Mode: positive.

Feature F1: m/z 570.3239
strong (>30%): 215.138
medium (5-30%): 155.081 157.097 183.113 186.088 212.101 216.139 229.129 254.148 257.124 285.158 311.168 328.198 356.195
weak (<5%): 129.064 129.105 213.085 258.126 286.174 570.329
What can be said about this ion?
Likely formula C25H43N7O8 ([M+H]+, ion C25H44N7O8+). Confidence 0.73. Elutes at 174 s.
Peaks: 570.329 C25H44N7O8+ precursor | 328.198 C14H26N5O4+ | 286.174 C13H24N3O4+ | 285.158 C17H21N2O2+ | 229.129 C9H17N4O3+ | 215.138 C10H19N2O3+ | 212.101 C9H14N3O3+ | 186.088 C7H12N3O3+ | 183.113 C9H15N2O2+ | 157.097 C7H13N2O2+ | 155.081 C7H11N2O2+

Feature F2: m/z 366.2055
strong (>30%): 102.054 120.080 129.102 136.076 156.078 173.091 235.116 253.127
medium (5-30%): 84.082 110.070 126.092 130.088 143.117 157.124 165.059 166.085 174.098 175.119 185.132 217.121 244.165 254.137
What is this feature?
Best ion formula, uncertain: C23H28NO3+. Confidence 0.50. Elutes at 205 s.
Peaks: 217.121 C14H17O2+ | 185.132 C14H17+ | 166.085 C9H12NO2+ | 136.076 C8H10NO+ | 126.092 C7H12NO+ | 120.080 C8H10N+ | 102.054 C4H8NO2+ | 84.082 C5H10N+

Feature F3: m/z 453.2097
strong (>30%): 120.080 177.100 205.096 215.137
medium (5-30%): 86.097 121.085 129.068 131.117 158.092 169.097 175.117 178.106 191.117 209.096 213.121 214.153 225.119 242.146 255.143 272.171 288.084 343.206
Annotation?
Fragments with one fitting formula: 120.080 C8H10N+, 86.097 C5H12N+. Often a marker: 120.080 (phenylalanine immonium); isomers are possible. Formula: undetermined. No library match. Elutes at 172 s.

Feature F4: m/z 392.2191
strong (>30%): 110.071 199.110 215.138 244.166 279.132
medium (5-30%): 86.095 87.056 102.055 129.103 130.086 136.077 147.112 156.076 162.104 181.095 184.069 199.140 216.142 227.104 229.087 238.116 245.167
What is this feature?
Best ion formula, uncertain: C17H34N3O5S+. This scan alone may not settle the call. Confidence 0.61. Elutes at 214 s.
Peaks: 244.166 C11H22N3O3+ | 215.138 C10H19N2O3+ | 199.110 C14H15O+ | 162.104 C11H14O+• | 156.076 C6H10N3O2+ | 147.112 C6H15N2O2+ | 130.086 C6H12NO2+ | 129.103 C6H13N2O+ | 110.071 C5H8N3+ | 102.055 C4H8NO2+ | 87.056 C3H7N2O+ | 86.095 C5H12N+

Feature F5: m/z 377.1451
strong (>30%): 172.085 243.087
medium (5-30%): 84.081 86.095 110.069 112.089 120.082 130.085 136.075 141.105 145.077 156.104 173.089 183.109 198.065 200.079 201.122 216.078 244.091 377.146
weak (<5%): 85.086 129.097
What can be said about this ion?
[M+H]+ of C17H20N4O6, probably Riboflavin, Cc1cc2nc3c(=O)[nH]c(=O)nc-3n(CC(O)C(O)C(O)CO)c2cc1C. Confidence 0.78. Elutes at 191 s.
Possible structures for C17H20N4O6 [M+H]+ (probability): 78% Riboflavin, Cc1cc2nc3c(=O)[nH]c(=O)nc-3n(CC(O)C(O)C(O)CO)c2cc1C | 8% Cc1cc2nc(-c3nnco3)c(=O)n(CC(O)C(O)C(O)CO)c2cc1C | 5% Cc1cc2nc3[nH]c(=O)n(CC(O)C(O)C(O)CO)c(=O)c3nc2cc1C | 9% other
Peaks: 377.146 C17H21N4O6+ precursor | 216.078 C13H12O3+• | 201.122 C9H17N2O3+ | 200.079 C8H12N2O4+• | 198.065 C11H8N3O+ | 172.085 C10H10N3+ | 136.075 C8H10NO+ | 130.085 C6H12NO2+ | 84.081 C5H10N+

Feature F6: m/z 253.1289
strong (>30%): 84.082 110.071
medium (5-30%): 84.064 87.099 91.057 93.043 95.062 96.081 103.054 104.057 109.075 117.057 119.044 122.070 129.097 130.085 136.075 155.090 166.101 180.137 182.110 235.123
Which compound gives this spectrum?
Best ion formula, uncertain: C11H17N4O3+. Class: Carboxylic acids and derivatives. Confidence 0.52. Elutes at 208 s.
Possible structures for C11H16N4O3 [M+H]+ (probability): 24% Histidylproline, NC(Cc1c[nH]cn1)C(=O)N1CCCC1C(=O)O | 4% Pro-His, O=C(O)C(Cc1cnc[nH]1)NC(=O)C1CCCN1 | 3% O=C(CCN1CC1)NC(Cc1cnc[nH]1)C(=O)O (in silico) | 69% other
Peaks: 136.075 C8H10NO+ | 122.070 C6H8N3+ | 117.057 C8H7N+• | 110.071 C5H8N3+ | 109.075 C6H9N2+ | 103.054 C8H7+ | 96.081 C6H10N+ | 93.043 C5H5N2+

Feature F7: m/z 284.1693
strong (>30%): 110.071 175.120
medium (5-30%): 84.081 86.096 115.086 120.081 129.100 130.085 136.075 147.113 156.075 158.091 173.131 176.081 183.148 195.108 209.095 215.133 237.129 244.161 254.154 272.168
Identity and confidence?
Fragments with one fitting formula: 120.081 C8H10N+, 115.086 C5H11N2O+, 86.096 C5H12N+, 84.081 C5H10N+. Often a marker: 120.081 (phenylalanine immonium); isomers are possible. Formula: undetermined. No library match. Elutes at 210 s.

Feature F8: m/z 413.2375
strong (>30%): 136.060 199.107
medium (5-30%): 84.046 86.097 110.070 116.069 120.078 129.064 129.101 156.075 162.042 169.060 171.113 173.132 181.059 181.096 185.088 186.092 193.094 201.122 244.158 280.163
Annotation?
Fragments with one fitting formula: 173.132 C13H17+, 169.060 C7H9N2O3+, 116.069 C5H10NO2+, 86.097 C5H12N+. Often a marker: 86.097 (leucine or isoleucine immonium); isomers are possible. Formula: undetermined. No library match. Elutes at 173 s.

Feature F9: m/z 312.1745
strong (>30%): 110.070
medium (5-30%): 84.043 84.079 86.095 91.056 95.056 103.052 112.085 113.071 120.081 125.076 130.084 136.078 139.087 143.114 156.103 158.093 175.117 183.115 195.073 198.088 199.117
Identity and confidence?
Fragments with one fitting formula: 120.081 C8H10N+, 113.071 C5H9N2O+, 86.095 C5H12N+. Formula: undetermined. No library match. Elutes at 214 s.

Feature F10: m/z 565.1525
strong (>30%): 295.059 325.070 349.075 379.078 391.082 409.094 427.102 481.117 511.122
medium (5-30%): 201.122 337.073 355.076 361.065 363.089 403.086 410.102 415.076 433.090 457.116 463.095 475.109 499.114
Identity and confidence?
Mass differences fit 3 H2O to 511.122. Formula: undetermined. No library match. Elutes at 204 s.

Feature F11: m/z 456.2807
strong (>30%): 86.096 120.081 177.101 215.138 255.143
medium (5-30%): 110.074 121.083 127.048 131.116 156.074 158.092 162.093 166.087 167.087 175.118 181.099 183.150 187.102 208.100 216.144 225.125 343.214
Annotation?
Best ion formula, uncertain: C21H38N5O6+. This spectrum alone may not be enough to confirm it. Confidence 0.62. Elutes at 172 s.
Peaks: 343.214 C19H27N4O2+ | 255.143 C11H19N4O3+ | 215.138 C10H19N2O3+ | 208.100 C14H12N2+• | 177.101 C10H13N2O+ | 175.118 C6H15N4O2+ | 158.092 C6H12N3O2+ | 120.081 C8H10N+ | 86.096 C5H12N+

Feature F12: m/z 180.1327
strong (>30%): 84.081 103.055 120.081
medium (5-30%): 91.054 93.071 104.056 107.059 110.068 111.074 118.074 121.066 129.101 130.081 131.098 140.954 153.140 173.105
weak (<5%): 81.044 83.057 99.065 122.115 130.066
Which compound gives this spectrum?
Formula: undetermined. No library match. Elutes at 209 s.

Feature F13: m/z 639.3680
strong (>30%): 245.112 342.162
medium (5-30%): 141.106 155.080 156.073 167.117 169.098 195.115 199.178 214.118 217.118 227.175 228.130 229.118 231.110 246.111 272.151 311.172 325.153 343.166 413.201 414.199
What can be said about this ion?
Likely formula C30H50N6O9 ([M+H]+, ion C30H51N6O9+). Confidence 0.90. Elutes at 208 s.
Peaks: 414.199 C17H28N5O7+ | 342.162 C10H24N5O8+ | 246.111 C14H16NO3+ | 245.112 C10H17N2O5+ | 228.130 C5H18N5O5+ | 227.175 C12H23N2O2+ | 214.118 C9H16N3O3+ | 167.117 C9H15N2O+

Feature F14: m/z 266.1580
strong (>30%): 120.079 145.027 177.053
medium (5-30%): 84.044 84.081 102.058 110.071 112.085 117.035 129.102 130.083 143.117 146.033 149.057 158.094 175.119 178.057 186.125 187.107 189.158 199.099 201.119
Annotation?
Fragments with one fitting formula: 129.102 C6H13N2O+, 84.081 C5H10N+, 84.044 C4H6NO+. Often a marker: 84.081 (lysine or pipecolate immonium); isomers are possible. Formula: undetermined. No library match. Elutes at 200 s.

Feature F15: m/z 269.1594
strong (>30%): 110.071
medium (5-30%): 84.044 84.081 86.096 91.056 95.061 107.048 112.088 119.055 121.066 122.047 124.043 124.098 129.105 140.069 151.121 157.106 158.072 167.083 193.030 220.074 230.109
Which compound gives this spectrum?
Best ion formula, uncertain: C12H21N4O3+. This scan alone may not settle the call. Confidence 0.72. Elutes at 191 s.
Peaks: 110.071 C5H8N3+ | 107.048 C7H7O+ | 95.061 C5H7N2+ | 86.096 C5H12N+ | 84.081 C5H10N+ | 84.044 C4H6NO+

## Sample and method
Sample origin: Mus musculus
Mass spectrometer: maXis
This injection: material: jejunum; background: antibiotic treated (ampicillin, vancomycin, neomycin, metronidazole); treatment: gavage of phenylalanocholic, leucocholic and tyrosocholic acid mix; health: healthy; extract: methanol-water (7:3); method: C18 reverse phase, ESI positive, maXis Impact HD
Data set: Antibiotic Mice All Tissue
MassIVE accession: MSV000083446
